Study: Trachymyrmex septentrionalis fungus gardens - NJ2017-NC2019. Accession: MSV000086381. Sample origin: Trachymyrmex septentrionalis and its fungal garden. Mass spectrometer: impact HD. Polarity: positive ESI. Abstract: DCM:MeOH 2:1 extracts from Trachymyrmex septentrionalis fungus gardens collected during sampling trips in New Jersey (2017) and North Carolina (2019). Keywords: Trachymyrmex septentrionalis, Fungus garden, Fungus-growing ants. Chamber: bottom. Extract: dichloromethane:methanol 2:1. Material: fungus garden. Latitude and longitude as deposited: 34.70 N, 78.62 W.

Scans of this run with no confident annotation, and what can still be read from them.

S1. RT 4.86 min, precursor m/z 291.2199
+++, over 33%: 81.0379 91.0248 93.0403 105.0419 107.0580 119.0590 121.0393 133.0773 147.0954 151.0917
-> Unknown.

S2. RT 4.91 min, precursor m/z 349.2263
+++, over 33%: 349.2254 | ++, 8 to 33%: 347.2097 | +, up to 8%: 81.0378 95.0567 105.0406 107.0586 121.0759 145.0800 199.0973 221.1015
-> Small ions: 121.0759 C7H9N2+.

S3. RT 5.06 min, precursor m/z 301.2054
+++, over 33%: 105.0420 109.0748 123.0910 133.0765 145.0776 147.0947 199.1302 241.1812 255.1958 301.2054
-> No confident match or formula.

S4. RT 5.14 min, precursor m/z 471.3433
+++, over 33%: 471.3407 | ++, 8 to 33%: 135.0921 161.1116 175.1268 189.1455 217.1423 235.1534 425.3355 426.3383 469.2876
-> Small ions: 135.0921 C8H11N2+.

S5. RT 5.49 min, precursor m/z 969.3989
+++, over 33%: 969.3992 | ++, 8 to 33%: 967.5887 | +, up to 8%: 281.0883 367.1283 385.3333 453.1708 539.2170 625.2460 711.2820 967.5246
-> Best ion formula, uncertain: C44H66NaO22+. A better scan would help confirm this.

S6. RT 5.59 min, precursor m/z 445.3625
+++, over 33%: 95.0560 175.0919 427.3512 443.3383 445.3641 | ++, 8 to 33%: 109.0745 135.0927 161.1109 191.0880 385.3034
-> Precursor loses H2O to 427.3512.

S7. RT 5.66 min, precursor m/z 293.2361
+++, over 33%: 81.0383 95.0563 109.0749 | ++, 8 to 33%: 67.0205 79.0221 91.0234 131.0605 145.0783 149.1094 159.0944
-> No confident match or formula.

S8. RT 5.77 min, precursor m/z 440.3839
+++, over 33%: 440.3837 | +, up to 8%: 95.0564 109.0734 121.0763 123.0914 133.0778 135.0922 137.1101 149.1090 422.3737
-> Precursor loses H2O to 422.3737. Small ions: 135.0922 C8H11N2+, 123.0914 C7H11N2+, 121.0763 C7H9N2+.

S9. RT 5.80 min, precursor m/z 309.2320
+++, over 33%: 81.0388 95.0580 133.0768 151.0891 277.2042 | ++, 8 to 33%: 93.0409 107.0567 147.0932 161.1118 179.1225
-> Precursor loses CH4O to 277.2042.

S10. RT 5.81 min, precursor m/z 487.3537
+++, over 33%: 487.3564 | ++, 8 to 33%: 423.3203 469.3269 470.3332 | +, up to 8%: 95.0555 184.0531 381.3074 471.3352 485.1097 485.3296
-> Unknown.

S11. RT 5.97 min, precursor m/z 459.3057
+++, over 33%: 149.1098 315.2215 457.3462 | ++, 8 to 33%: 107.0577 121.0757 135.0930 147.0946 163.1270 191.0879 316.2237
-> Small ions: 121.0757 C7H9N2+.

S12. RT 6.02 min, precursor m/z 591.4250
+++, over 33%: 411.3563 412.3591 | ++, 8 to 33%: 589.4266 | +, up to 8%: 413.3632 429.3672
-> Best ion formula, uncertain: C35H59O7+. A better scan would help confirm this. Some main peaks are unassigned, so the spectrum may be mixed.

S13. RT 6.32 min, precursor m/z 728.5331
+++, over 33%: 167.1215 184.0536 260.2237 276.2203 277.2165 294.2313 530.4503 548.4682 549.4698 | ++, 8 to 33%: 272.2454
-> Precursor loses C6H12O6 to 548.4682.

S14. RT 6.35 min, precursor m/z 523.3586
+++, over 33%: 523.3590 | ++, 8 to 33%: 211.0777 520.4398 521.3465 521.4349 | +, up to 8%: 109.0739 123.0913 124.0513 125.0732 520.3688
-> Small ions: 123.0913 C7H11N2+.

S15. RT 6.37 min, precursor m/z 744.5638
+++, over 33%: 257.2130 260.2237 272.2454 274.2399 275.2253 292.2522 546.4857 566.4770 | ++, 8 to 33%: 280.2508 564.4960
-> Best ion formula, uncertain: C41H78NO10+.

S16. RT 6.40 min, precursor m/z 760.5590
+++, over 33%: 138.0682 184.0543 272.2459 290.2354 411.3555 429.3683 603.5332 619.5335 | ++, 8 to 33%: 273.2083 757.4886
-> No annotation.

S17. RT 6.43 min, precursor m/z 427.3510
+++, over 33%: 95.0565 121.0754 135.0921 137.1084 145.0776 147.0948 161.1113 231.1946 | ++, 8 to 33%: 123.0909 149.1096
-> Small ions: 135.0921 C8H11N2+.

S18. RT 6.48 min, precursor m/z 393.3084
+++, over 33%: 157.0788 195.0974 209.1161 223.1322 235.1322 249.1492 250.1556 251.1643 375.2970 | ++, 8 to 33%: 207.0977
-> Precursor loses H2O to 375.2970.

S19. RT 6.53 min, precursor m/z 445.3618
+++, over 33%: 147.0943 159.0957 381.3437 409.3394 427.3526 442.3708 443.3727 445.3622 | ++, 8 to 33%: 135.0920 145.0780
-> Precursor loses 2 H2O to 409.3394, CH2O2 + H2O to 381.3437. Small ions: 135.0920 C8H11N2+.

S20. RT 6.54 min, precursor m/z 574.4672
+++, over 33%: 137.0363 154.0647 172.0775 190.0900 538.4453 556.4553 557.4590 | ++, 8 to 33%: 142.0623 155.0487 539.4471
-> Precursor loses H2O to 556.4553, 2 H2O to 538.4453.

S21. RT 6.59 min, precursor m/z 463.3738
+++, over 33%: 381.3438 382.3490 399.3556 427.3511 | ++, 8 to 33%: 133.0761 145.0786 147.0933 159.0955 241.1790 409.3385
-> Precursor loses 2 H2O to 427.3511. Small ions: 133.0761 C8H9N2+.

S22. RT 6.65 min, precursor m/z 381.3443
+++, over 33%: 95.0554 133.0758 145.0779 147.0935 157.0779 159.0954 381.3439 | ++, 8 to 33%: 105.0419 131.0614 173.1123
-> Small ions: 133.0758 C8H9N2+.

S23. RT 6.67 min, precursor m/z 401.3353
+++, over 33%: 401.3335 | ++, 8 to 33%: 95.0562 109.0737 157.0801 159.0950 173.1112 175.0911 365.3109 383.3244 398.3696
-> Precursor loses H2O to 383.3244.

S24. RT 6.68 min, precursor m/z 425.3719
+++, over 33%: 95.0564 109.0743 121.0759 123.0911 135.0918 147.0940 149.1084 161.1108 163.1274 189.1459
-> Small ions: 135.0918 C8H11N2+, 121.0759 C7H9N2+.

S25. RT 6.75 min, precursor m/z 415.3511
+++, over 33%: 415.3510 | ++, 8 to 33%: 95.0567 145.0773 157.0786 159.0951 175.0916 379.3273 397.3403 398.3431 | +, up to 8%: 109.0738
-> Precursor loses H2O to 397.3403.

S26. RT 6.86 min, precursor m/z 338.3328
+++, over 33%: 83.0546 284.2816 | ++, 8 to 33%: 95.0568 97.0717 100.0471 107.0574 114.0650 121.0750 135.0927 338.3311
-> No annotation.

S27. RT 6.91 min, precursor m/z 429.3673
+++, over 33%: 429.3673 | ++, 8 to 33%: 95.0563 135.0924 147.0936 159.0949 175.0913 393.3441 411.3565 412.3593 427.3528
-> Precursor loses H2O to 411.3565.

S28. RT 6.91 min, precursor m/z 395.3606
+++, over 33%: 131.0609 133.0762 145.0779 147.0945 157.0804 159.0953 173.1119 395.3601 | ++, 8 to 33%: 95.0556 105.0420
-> Small ions: 133.0762 C8H9N2+.

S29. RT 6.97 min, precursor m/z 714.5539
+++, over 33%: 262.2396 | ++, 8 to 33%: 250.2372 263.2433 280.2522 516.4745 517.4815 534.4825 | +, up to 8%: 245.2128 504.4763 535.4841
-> Best ion formula, uncertain: C40H76NO9+. A better scan would help confirm this.

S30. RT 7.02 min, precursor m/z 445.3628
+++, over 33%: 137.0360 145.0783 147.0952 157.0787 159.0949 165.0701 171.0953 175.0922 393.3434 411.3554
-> Small ions: 165.0701 C13H9+.
